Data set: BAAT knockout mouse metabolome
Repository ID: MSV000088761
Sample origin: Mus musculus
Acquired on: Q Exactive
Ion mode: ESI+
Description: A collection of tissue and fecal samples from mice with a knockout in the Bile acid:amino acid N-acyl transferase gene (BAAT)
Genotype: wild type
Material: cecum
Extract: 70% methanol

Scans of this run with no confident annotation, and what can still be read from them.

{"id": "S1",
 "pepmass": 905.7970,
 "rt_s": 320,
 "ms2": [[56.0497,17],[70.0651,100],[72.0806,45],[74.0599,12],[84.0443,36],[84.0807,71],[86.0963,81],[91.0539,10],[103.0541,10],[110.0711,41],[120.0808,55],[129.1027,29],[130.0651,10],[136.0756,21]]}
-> Small ions: 136.0756 C8H10NO+, 130.0651 C9H8N+, 129.1027 C6H13N2O+, 120.0808 C8H10N+, 110.0711 C5H8N3+, 103.0541 C8H7+, 91.0539 C7H7+, 86.0963 C5H12N+, 84.0807 C5H10N+, 84.0443 C4H6NO+, 74.0599 C3H8NO+, 72.0806 C4H10N+, 70.0651 C4H8N+, 56.0497 C3H6N+.

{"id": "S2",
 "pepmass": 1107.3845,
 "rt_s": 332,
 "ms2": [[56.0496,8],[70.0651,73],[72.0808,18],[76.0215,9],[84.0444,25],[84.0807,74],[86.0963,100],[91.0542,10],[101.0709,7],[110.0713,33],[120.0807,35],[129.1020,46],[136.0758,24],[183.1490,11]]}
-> Small ions: 136.0758 C8H10NO+, 129.1020 C6H13N2O+, 120.0807 C8H10N+, 110.0713 C5H8N3+, 101.0709 C4H9N2O+, 91.0542 C7H7+, 86.0963 C5H12N+, 84.0807 C5H10N+, 84.0444 C4H6NO+, 72.0808 C4H10N+, 70.0651 C4H8N+, 56.0496 C3H6N+.

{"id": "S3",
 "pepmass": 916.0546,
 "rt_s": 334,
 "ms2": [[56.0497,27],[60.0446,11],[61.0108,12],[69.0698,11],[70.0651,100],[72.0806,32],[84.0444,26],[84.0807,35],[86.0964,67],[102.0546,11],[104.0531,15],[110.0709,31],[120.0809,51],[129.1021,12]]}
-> Small ions: 129.1021 C6H13N2O+, 120.0809 C8H10N+, 110.0709 C5H8N3+, 102.0546 C4H8NO2+, 86.0964 C5H12N+, 84.0807 C5H10N+, 84.0444 C4H6NO+, 72.0806 C4H10N+, 70.0651 C4H8N+, 69.0698 C5H9+, 60.0446 C2H6NO+, 56.0497 C3H6N+.
